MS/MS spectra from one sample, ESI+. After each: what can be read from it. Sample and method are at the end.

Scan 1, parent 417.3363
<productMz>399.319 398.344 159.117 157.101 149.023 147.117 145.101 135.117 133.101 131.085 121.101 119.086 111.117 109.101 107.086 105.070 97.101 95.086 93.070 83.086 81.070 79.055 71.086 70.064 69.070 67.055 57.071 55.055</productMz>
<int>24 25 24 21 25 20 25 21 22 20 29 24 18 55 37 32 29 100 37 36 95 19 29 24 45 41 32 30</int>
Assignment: Small ions: 159.117 C12H15+, 157.101 C12H13+, 147.117 C11H15+, 145.101 C11H13+, 135.117 C10H15+, 133.101 C10H13+, 131.085 C10H11+, 121.101 C9H13+, 119.086 C9H11+, 111.117 C8H15+, 109.101 C8H13+, 107.086 C8H11+, 105.070 C8H9+, 97.101 C7H13+, 95.086 C7H11+, 93.070 C7H9+, 83.086 C6H11+, 81.070 C6H9+, 79.055 C6H7+, 71.086 C5H11+, 70.064 C4H8N+, 69.070 C5H9+, 67.055 C5H7+, 57.071 C4H9+, 55.055 C4H7+. Commonly read as 70.064 (proline immonium), though other structures fit. Retention time: 10 s.

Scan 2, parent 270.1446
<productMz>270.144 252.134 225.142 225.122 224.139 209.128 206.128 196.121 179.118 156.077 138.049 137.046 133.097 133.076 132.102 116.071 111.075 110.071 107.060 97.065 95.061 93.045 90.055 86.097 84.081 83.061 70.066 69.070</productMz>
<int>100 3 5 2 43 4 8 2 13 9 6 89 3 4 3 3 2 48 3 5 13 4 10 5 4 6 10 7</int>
<annotation>"precursor" "" "" "" "C11H18N3O2+ (CH2O2 lost)" "C11H17N2O2+ (CH3NO2 lost)" "C11H16N3O+ (CH2O2 + H2O lost)" "" "C10H15N2O+ (C2H5NO3 lost)" "C6H10N3O2+" "" "" "" "C8H9N2+" "" "" "" "C5H8N3+" "" "C6H9O+" "C5H7N2+" "C5H5N2+" "C3H8NO2+" "C5H12N+" "C5H10N+" "C4H7N2+" "C4H8N+" "C5H9+"</annotation>
Assignment: Tentative composition C12H20N3O4+. Retention time: 20 s.

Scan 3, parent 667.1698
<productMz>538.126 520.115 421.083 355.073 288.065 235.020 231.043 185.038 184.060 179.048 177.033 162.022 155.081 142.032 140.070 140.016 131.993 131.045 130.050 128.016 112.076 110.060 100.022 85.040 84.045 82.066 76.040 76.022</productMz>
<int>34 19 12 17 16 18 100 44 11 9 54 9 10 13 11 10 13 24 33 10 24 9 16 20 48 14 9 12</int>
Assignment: Small ions: 130.050 C5H8NO3+, 85.040 C3H5N2O+, 84.045 C4H6NO+, 82.066 C5H8N+, 76.040 C2H6NO2+. Commonly read as 84.045 (glutamate or glutamine fragment), though other structures fit. Retention time: 33 s.

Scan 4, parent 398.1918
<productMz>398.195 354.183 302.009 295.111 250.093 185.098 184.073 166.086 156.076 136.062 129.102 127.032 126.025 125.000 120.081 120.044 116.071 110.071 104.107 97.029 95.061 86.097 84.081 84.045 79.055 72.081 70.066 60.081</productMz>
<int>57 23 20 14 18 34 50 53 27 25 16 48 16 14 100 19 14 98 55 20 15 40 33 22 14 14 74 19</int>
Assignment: Small ions: 156.076 C6H10N3O2+, 120.081 C8H10N+, 116.071 C5H10NO2+, 110.071 C5H8N3+, 104.107 C5H14NO+, 97.029 C5H5O2+, 95.061 C5H7N2+, 86.097 C5H12N+, 84.081 C5H10N+, 84.045 C4H6NO+, 79.055 C6H7+, 72.081 C4H10N+, 70.066 C4H8N+, 60.081 C3H10N+. Commonly read as 120.081 (phenylalanine immonium), 110.071 (histidine immonium), 104.107 (choline), though other structures fit. Retention time: 38 s.

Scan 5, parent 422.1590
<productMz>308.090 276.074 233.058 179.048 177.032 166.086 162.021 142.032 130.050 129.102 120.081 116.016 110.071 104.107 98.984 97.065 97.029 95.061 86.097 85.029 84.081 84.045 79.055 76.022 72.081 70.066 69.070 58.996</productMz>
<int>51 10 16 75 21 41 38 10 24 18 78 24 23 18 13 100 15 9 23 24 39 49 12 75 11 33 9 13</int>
<annotation>"C10H18N3O6S+" "C13H12N2O5+•" "" "C5H11N2O3S+" "" "C9H12NO2+" "" "C6H8NOS+" "C5H8NO3+" "C6H13N2O+" "C8H10N+" "C4H6NOS+" "C5H8N3+" "C5H14NO+" "" "C6H9O+" "C5H5O2+" "C5H7N2+" "C5H12N+" "C4H5O2+" "C5H10N+" "C4H6NO+" "C6H7+" "C2H6NS+" "C4H10N+" "C4H8N+" "C5H9+" "C2H3S+"</annotation>
Assignment: Likely formula C16H27N3O8S ([M+H]+, ion C16H28N3O8S+). Likely class: Carboxylic acids and derivatives. Retention time: 39 s.
Structure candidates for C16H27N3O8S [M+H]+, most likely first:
  CCC(O)C(CC=O)SCC(NC(=O)CCC(N)C(=O)O)C(=O)NCC(=O)O (in silico): 13%
  none of these: 87%

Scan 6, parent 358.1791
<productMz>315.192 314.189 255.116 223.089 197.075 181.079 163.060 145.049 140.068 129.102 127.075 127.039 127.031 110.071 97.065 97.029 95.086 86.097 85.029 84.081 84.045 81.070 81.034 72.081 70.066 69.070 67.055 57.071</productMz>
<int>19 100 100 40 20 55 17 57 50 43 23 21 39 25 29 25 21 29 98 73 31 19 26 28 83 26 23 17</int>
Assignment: Formula candidates: C16H28N3O4S+ 0.39. Small ions: 127.039 C6H7O3+, 110.071 C5H8N3+, 97.065 C6H9O+, 97.029 C5H5O2+, 95.086 C7H11+, 86.097 C5H12N+, 85.029 C4H5O2+, 84.081 C5H10N+, 84.045 C4H6NO+, 81.070 C6H9+, 81.034 C5H5O+, 72.081 C4H10N+, 70.066 C4H8N+, 69.070 C5H9+, 67.055 C5H7+, 57.071 C4H9+. Commonly read as 110.071 (histidine immonium), 86.097 (leucine or isoleucine immonium), 84.081 (lysine or pipecolate immonium), though other structures fit. Retention time: 45 s.

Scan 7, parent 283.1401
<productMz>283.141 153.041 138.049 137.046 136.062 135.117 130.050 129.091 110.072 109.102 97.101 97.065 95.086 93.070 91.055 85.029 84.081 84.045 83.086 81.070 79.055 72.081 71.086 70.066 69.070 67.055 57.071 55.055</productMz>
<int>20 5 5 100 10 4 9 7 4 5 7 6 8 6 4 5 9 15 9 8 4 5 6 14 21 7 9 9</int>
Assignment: Formula candidates: C12H19N4O4+ 0.18. Small ions: 130.050 C5H8NO3+, 97.101 C7H13+, 97.065 C6H9O+, 95.086 C7H11+, 93.070 C7H9+, 84.081 C5H10N+, 84.045 C4H6NO+, 83.086 C6H11+, 81.070 C6H9+, 72.081 C4H10N+, 71.086 C5H11+, 70.066 C4H8N+, 69.070 C5H9+, 67.055 C5H7+, 57.071 C4H9+, 55.055 C4H7+. Retention time: 49 s.

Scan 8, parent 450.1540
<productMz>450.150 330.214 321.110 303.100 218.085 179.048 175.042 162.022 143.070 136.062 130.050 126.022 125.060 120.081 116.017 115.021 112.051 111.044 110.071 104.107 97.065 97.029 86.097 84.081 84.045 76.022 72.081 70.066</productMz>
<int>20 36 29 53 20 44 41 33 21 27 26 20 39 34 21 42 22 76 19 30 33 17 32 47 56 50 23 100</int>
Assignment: Formula candidates: C17H28N3O9S+ 0.15. Small ions: 130.050 C5H8NO3+, 120.081 C8H10N+, 104.107 C5H14NO+, 97.065 C6H9O+, 97.029 C5H5O2+, 86.097 C5H12N+, 84.081 C5H10N+, 84.045 C4H6NO+, 72.081 C4H10N+, 70.066 C4H8N+. Commonly read as 120.081 (phenylalanine immonium), 104.107 (choline), 86.097 (leucine or isoleucine immonium), though other structures fit. Retention time: 49 s.

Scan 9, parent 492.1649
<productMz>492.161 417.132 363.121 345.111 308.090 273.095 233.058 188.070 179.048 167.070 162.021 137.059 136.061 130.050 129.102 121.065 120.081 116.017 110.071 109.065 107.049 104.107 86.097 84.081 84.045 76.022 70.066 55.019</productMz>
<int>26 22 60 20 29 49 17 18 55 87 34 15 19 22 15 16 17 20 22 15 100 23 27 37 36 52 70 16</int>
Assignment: Formula candidates: C19H30N3O10S+ 0.24. Small ions: 130.050 C5H8NO3+, 120.081 C8H10N+, 110.071 C5H8N3+, 107.049 C7H7O+, 104.107 C5H14NO+, 86.097 C5H12N+, 84.081 C5H10N+, 84.045 C4H6NO+, 70.066 C4H8N+, 55.019 C3H3O+. Commonly read as 120.081 (phenylalanine immonium), 110.071 (histidine immonium), 104.107 (choline), though other structures fit. Retention time: 54 s.

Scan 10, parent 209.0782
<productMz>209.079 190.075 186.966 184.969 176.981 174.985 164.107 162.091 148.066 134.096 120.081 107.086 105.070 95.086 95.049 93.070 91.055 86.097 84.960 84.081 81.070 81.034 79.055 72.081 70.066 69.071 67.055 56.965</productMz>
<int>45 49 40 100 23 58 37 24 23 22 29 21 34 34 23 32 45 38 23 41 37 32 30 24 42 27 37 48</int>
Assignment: Small ions: 107.086 C8H11+, 95.086 C7H11+, 95.049 C6H7O+, 93.070 C7H9+, 81.070 C6H9+, 81.034 C5H5O+, 79.055 C6H7+, 69.071 C5H9+, 67.055 C5H7+. Retention time: 64 s.

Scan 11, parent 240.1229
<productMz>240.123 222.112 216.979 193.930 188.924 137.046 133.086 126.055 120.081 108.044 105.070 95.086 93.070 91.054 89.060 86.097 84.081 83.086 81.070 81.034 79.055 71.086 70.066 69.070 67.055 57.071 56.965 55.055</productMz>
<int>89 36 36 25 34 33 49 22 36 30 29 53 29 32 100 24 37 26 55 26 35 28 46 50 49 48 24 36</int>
<annotation>"precursor" "C12H16NO3+ (H2O lost)" "" "" "" "" "C6H13O3+" "C6H8NO2+" "C8H10N+" "C6H6NO+" "C8H9+" "C7H11+" "C7H9+" "C7H7+" "C4H9O2+" "C5H12N+" "C5H10N+" "C6H11+" "C6H9+" "C5H5O+" "C6H7+" "C5H11+" "C4H8N+" "C5H9+" "C5H7+" "C4H9+" "" "C4H7+"</annotation>
Assignment: Tentative composition C12H18NO4+. Retention time: 78 s.

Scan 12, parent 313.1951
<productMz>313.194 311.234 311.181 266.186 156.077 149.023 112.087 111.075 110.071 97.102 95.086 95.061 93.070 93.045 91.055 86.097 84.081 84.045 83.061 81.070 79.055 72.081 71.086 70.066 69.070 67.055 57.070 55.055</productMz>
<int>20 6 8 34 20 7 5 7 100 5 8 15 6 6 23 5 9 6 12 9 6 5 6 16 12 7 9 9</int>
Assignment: Small ions: 112.087 C5H10N3+, 110.071 C5H8N3+, 95.086 C7H11+, 95.061 C5H7N2+, 93.070 C7H9+, 93.045 C5H5N2+, 91.055 C7H7+, 86.097 C5H12N+, 84.081 C5H10N+, 84.045 C4H6NO+, 83.061 C4H7N2+, 81.070 C6H9+, 79.055 C6H7+, 72.081 C4H10N+, 71.086 C5H11+, 70.066 C4H8N+, 69.070 C5H9+, 67.055 C5H7+, 57.070 C4H9+, 55.055 C4H7+. Commonly read as 110.071 (histidine immonium), 91.055 (benzyl or tropylium), 70.066 (proline immonium), though other structures fit. Retention time: 80 s.

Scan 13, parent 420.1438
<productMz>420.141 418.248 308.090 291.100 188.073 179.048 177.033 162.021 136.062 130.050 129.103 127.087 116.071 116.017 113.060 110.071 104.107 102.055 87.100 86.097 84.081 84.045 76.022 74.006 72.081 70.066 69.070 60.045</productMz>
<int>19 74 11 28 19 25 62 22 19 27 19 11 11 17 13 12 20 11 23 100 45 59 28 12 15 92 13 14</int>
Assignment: Small ions: 130.050 C5H8NO3+, 129.103 C6H13N2O+, 116.071 C5H10NO2+, 110.071 C5H8N3+, 104.107 C5H14NO+, 102.055 C4H8NO2+, 86.097 C5H12N+, 84.081 C5H10N+, 84.045 C4H6NO+, 72.081 C4H10N+, 70.066 C4H8N+, 69.070 C5H9+, 60.045 C2H6NO+. Commonly read as 104.107 (choline), 86.097 (leucine or isoleucine immonium), 84.081 (lysine or pipecolate immonium), though other structures fit. Retention time: 84 s.

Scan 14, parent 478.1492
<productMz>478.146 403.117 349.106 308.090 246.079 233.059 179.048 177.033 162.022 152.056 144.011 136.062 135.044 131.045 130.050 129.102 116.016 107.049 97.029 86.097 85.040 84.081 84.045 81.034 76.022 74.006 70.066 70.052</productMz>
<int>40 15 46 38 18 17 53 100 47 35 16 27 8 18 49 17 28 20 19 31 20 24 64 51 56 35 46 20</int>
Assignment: Formula candidates: C19H24N7O6S+ 0.08. Neutral losses: C2H5NO2 to 403.117. Small ions: 130.050 C5H8NO3+, 97.029 C5H5O2+, 86.097 C5H12N+, 85.040 C3H5N2O+, 84.081 C5H10N+, 84.045 C4H6NO+, 81.034 C5H5O+, 70.066 C4H8N+. Commonly read as 86.097 (leucine or isoleucine immonium), 84.081 (lysine or pipecolate immonium), 84.045 (glutamate or glutamine fragment), though other structures fit. Retention time: 90 s.

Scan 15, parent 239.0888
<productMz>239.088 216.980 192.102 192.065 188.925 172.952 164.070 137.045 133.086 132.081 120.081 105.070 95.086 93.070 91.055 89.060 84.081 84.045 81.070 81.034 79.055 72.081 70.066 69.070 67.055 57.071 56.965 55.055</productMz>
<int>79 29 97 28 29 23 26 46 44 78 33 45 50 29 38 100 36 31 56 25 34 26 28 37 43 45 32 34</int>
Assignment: Small ions: 132.081 C9H10N+, 120.081 C8H10N+, 95.086 C7H11+, 93.070 C7H9+, 89.060 C4H9O2+, 84.081 C5H10N+, 84.045 C4H6NO+, 81.070 C6H9+, 81.034 C5H5O+, 79.055 C6H7+, 69.070 C5H9+, 67.055 C5H7+, 57.071 C4H9+, 55.055 C4H7+. Commonly read as 120.081 (phenylalanine immonium), 89.060 (polyethylene glycol unit), 84.081 (lysine or pipecolate immonium), though other structures fit. Retention time: 93 s.

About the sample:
Organism or sample type: Mus musculus
MS platform: Q Exactive Plus
Sample metadata: method: C8 column, positive mode, Q Exactive Plus; time: 17 days after infection; health: acute Chagas disease; material: liver; strain: C3H/HeJ; treatment: infected, benznidazole
Study: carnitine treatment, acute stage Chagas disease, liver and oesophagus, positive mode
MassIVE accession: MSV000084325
